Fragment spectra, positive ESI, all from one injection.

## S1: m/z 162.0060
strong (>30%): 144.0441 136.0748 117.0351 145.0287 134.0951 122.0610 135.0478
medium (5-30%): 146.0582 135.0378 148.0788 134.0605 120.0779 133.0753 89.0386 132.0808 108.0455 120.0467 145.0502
No confident formula. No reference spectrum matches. RT = 1.7 min

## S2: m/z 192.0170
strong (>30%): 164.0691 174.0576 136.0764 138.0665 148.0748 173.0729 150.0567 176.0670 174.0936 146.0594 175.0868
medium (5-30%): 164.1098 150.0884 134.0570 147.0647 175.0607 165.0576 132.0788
No confident formula. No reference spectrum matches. RT = 1.9 min

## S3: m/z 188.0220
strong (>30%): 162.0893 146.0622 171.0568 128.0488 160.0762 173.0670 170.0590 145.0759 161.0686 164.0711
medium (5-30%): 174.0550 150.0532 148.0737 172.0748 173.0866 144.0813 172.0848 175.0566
No confident formula. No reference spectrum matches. RT = 2.0 min

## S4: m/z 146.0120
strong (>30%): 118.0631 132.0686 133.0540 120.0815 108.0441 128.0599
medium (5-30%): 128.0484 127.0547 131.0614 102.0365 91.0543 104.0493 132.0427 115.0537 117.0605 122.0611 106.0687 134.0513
No confident formula. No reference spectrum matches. RT = 2.0 min

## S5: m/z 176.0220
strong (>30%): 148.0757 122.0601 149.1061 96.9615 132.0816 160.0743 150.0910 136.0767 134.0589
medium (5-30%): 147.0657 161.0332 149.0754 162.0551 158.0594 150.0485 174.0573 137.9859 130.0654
No confident formula. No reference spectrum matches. RT = 2.1 min

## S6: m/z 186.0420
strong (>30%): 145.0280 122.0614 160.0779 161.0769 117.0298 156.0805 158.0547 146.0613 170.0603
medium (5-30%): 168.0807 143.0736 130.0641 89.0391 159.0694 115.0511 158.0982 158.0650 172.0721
No confident formula. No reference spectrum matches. RT = 2.2 min

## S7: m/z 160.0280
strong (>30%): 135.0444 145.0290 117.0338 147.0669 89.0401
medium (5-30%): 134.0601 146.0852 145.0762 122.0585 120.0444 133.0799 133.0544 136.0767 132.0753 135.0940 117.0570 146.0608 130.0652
No confident formula. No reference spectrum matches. RT = 2.2 min

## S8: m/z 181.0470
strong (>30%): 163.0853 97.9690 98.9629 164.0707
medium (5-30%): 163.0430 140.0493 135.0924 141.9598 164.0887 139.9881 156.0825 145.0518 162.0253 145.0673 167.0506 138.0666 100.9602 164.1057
No confident formula. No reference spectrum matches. RT = 2.2 min

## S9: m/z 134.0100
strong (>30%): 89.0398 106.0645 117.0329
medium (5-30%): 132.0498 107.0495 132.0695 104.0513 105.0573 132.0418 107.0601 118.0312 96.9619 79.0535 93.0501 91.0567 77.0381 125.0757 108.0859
No confident formula. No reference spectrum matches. RT = 2.2 min

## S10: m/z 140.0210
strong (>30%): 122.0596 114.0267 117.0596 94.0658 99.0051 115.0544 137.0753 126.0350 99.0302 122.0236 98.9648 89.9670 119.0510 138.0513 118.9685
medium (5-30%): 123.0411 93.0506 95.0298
No confident formula. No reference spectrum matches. RT = 2.2 min

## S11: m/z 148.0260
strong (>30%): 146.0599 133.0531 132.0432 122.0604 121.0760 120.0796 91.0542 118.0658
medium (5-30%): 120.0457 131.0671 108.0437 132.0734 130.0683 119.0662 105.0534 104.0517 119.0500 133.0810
No confident formula. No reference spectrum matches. RT = 2.2 min

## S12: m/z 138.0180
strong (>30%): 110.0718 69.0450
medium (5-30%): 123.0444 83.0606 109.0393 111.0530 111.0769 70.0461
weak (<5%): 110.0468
No confident formula. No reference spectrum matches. RT = 2.3 min

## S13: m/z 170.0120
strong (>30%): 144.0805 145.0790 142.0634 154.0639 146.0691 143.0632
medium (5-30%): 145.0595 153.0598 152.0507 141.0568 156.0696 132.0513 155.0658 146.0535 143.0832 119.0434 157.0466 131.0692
No confident formula. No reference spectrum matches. RT = 2.3 min

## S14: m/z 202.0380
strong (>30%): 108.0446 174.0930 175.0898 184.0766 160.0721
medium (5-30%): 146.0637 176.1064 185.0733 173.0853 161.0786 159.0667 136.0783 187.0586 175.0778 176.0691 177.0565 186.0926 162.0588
By mass alone: 108.0446 C6H6NO+. No confident formula. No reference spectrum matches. RT = 2.4 min

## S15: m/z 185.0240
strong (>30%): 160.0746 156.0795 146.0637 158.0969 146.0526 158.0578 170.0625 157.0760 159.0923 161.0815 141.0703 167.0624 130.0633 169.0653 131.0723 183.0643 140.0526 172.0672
No confident formula. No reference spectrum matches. RT = 2.5 min

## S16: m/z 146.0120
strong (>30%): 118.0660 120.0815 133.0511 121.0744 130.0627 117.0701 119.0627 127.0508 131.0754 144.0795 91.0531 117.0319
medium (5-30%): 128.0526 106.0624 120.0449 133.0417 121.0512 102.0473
No confident formula. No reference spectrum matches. RT = 2.5 min

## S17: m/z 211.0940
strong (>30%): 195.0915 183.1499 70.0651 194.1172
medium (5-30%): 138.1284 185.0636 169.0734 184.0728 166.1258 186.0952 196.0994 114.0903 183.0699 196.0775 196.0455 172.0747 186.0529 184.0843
By mass alone: 70.0651 C4H8N+. Possible markers: 70.0651 (proline immonium). No confident formula. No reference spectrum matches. RT = 2.7 min

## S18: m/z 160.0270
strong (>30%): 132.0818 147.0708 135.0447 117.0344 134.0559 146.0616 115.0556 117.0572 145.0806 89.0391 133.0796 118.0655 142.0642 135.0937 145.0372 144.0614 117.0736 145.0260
No confident formula. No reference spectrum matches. RT = 2.7 min

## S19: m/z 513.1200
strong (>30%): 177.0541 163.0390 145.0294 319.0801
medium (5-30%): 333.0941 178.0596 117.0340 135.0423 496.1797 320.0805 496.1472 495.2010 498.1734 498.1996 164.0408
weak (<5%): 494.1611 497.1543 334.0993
Tentative composition C29H21O9+. Confidence 0.54. RT = 3.1 min.
Peaks: 177.0541 = C10H9O3+ | 163.0390 = C9H7O3+ | 145.0294 = C9H5O2+ | 117.0340 = C8H5O+

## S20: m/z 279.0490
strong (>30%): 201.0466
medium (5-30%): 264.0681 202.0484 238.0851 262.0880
Tentative formulas, best first: C14H10ClF2N2+ 0.11. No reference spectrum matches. RT = 3.2 min

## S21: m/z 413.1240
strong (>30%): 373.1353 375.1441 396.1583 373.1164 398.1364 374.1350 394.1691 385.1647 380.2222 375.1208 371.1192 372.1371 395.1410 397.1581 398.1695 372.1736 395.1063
Tentative composition C20H22NaO8+. This scan alone may not settle the call. RT = 4.3 min

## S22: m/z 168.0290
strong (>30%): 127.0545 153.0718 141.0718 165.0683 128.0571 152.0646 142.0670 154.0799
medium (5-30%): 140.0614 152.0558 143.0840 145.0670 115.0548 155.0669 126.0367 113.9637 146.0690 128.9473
No confident formula. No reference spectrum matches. RT = 4.3 min

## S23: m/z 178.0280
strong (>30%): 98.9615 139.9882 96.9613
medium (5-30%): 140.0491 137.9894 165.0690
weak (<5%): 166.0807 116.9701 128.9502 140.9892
Reads as inorganic or metal-containing ion. Confidence 0.80. RT = 4.4 min

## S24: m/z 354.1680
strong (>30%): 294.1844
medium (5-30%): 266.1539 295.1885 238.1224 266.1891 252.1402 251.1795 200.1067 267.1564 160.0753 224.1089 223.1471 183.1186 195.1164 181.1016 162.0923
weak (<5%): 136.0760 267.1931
Tentative formulas, best first: C19H25NNaO4+ 0.08. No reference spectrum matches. RT = 4.6 min

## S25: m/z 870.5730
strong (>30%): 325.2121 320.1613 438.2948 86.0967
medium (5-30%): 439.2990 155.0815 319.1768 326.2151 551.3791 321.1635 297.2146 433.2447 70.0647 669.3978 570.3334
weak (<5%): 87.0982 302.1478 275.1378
By mass alone: 86.0967 C5H12N+, 70.0647 C4H8N+. Possible markers: 86.0967 (leucine or isoleucine immonium). No confident formula. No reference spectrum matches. RT = 4.9 min

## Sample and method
Source: Lecanicillium psalliotae
Instrument: Xevo TQ MS
Sample metadata: medium: coffee; strain: H35
Dataset: L psaliote H35 pure compared on three substrates
